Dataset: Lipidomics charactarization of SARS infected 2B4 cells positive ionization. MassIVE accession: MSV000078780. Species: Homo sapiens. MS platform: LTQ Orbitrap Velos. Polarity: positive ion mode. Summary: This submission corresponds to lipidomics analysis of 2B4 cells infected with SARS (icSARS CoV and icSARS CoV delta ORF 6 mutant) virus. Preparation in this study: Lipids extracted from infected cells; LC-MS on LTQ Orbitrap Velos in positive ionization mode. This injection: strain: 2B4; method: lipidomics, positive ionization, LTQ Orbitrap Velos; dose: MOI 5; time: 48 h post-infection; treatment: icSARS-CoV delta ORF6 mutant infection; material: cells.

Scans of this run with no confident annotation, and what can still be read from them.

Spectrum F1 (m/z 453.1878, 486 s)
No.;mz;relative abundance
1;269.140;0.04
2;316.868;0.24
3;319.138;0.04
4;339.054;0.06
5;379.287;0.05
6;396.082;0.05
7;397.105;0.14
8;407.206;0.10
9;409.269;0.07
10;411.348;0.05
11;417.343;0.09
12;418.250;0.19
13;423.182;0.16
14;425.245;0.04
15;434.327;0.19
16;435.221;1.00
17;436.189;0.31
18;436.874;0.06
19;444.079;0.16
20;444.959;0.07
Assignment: The ion is C24H30NaO7+. This ion alone may not settle the call. Some main peaks are unassigned, so the spectrum may be mixed.

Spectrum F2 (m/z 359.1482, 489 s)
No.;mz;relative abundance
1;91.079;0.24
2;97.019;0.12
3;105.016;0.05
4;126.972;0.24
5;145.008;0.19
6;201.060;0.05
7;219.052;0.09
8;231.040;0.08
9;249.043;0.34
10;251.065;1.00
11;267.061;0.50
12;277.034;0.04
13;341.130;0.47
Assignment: Ion formula probably C20H23O6+. A better scan would help confirm this. Some main peaks are unassigned, so the spectrum may be mixed.

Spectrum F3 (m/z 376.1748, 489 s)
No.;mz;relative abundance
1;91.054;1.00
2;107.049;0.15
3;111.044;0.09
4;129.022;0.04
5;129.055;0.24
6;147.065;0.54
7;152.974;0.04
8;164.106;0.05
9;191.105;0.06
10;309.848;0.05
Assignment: C20H26NO6+; most likely C20H22O6 as [M+NH4]+. No structure assigned.
Assigned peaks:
91.054 C7H7+
107.049 C7H7O+
111.044 C6H7O2+
129.055 C6H9O3+
147.065 C6H11O4+
Structure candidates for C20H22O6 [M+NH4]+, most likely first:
0.13 OCC(O)C1OC(c2ccccc2)OC2COC(c3ccccc3)OC21
0.08 OC1COC(c2ccccc2)OC1C(O)C1COC(c2ccccc2)O1
0.08 OCC1OC(c2ccccc2)OC2C(CO)OC(c3ccccc3)OC12
0.07 OC(C1COC(c2ccccc2)O1)C(O)C1COC(c2ccccc2)O1
0.05 OC1COC(c2ccccc2)OC(C2COC(c3ccccc3)O2)C1O
0.59 not listed

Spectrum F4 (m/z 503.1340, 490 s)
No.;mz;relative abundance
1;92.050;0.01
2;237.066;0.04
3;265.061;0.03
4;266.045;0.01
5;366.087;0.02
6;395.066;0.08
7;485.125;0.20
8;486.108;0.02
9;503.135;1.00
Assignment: Ion formula probably C29H19N4O5+.
Assigned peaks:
92.050 C6H6N+
237.066 C14H9N2O2+
265.061 C15H9N2O3+
266.045 C15H8NO4+
366.087 C22H12N3O3+
485.125 C29H17N4O4+ loss of H2O
486.108 C29H16N3O5+ loss of NH3
503.135 precursor
Structure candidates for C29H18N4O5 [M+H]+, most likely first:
0.19 Cc1cccc(N2C(=O)c3ccc(C(=O)c4ccc5c(c4)C(=O)N(c4cccc(C)n4)C5=O)cc3C2=O)n1
0.11 O=C(c1ccc2c(c1)C(=O)N(Cc1cccnc1)C2=O)c1ccc2c(c1)C(=O)N(Cc1cccnc1)C2=O
0.70 not listed

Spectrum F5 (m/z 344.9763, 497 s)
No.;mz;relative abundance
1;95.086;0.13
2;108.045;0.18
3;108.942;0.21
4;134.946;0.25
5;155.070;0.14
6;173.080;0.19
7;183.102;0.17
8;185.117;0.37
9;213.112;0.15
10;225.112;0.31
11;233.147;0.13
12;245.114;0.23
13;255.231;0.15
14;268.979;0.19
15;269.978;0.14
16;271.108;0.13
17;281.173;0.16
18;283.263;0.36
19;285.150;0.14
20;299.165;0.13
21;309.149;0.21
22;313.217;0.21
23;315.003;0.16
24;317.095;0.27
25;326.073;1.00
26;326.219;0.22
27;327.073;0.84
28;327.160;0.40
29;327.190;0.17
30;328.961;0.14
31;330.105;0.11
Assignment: By mass alone: 108.045 C6H6NO+, 95.086 C7H11+. No formula scored well. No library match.

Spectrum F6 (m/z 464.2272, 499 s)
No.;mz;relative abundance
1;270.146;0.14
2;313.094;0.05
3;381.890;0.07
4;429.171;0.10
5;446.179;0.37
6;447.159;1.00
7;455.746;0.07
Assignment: Ion formula probably C24H34NO8+. A better scan would help confirm this. Some main peaks are unassigned, so the spectrum may be mixed.

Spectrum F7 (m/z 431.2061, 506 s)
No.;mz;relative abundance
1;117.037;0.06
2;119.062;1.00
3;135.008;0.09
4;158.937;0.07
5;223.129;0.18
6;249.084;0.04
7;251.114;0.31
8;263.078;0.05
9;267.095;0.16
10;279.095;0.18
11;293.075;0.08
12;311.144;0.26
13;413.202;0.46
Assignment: Ion formula probably C24H31O7+. A better scan would help confirm this. Some main peaks are unassigned, so the spectrum may be mixed.

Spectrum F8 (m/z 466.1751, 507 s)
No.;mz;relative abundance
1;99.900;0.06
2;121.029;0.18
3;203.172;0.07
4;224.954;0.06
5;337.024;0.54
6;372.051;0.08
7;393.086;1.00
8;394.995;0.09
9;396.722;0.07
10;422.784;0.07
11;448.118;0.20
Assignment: Formula candidates: C28H24N3O4+ (48% of fragment height). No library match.

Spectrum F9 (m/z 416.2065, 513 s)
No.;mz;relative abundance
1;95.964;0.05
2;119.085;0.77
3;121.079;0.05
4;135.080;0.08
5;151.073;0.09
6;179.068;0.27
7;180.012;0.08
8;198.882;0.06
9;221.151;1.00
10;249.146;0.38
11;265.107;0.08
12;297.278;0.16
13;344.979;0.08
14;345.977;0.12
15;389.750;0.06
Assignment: Ion formula probably C23H30NO6+. A better scan would help confirm this. Some main peaks are unassigned, so the spectrum may be mixed.

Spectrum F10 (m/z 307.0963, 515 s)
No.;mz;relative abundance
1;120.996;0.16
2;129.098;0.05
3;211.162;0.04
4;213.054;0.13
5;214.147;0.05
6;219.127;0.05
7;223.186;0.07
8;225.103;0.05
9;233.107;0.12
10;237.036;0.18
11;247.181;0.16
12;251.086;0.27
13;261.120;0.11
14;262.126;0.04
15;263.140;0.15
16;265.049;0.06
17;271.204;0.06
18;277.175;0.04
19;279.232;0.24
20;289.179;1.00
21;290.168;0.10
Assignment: The ion is C19H15O4+. A better scan would help confirm this. Some main peaks are unassigned, so the spectrum may be mixed.

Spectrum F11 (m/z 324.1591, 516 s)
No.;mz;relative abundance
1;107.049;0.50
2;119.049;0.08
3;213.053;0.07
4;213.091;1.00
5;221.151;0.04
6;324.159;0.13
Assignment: C20H22NO3+; most likely C20H18O3 as [M+NH4]+. No structure assigned.
Assigned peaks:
107.049 C7H7O+
119.049 C8H7O+
213.091 C14H13O2+
324.159 precursor

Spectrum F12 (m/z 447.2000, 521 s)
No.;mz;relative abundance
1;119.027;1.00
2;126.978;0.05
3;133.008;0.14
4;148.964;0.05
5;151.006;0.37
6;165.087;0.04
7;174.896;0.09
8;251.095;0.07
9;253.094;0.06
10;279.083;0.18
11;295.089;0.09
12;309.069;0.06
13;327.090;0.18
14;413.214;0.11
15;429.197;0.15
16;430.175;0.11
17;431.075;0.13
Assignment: The ion is C24H31O8+. A better scan would help confirm this. Some main peaks are unassigned, so the spectrum may be mixed.

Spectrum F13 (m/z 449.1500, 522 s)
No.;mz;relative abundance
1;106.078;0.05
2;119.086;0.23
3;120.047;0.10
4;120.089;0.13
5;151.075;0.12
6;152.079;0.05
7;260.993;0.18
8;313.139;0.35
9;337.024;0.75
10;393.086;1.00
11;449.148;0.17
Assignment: Ion formula probably C19H31O8P2+. A better scan would help confirm this.
Assigned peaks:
119.086 C9H11+
151.075 C9H11O2+
260.993 C5H11O8P2+
337.024 C11H15O8P2+
393.086 C15H23O8P2+ loss of C4H8
449.148 precursor
Structure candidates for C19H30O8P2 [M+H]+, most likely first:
0.28 CC(C)(C)c1ccc(OP2(=O)OCC3(COP(=O)(O)OC3)CO2)c(C(C)(C)C)c1
0.72 not listed

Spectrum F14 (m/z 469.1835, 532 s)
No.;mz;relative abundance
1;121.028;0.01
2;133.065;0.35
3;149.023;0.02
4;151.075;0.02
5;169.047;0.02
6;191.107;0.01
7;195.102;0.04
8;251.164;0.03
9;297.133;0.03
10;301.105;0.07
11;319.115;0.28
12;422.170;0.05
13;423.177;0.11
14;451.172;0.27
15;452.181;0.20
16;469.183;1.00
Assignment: Ion formula probably C24H30NaO8+. A better scan would help confirm this.
Assigned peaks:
121.028 C7H5O2+
133.065 C9H9O+
149.023 C8H5O3+
151.075 C9H11O2+
169.047 C6H10NaO4+
191.107 C12H15O2+
195.102 C11H15O3+
251.164 C15H23O3+
297.133 C15H21O6+
301.105 C15H18NaO5+
319.115 C15H20NaO6+
422.170 C23H27NaO6+•
423.177 C23H28NaO6+ loss of CH2O2
451.172 C24H28NaO7+ loss of H2O
452.181 C24H29NaO7+•
469.183 precursor

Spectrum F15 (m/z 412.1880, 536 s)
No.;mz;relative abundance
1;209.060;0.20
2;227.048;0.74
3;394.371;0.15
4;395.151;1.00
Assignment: The ion is C21H31ClNO5+. A better scan would help confirm this.

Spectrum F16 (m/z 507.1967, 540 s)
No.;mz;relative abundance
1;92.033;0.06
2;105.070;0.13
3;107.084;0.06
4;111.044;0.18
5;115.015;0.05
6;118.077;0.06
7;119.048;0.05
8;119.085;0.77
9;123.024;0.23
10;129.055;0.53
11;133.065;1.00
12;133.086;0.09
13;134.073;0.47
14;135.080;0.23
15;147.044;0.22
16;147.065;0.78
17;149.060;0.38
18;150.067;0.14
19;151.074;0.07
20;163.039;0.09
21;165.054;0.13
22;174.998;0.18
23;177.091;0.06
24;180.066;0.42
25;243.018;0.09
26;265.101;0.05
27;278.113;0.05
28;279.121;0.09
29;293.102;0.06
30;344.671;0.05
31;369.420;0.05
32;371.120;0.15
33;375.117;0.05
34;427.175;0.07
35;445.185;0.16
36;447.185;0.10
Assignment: By mass alone: 135.080 C9H11O+, 129.055 C6H9O3+, 119.085 C9H11+, 111.044 C6H7O2+, 105.070 C8H9+. Formula candidates: C24H31N2O10+ (92% of fragment height). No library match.
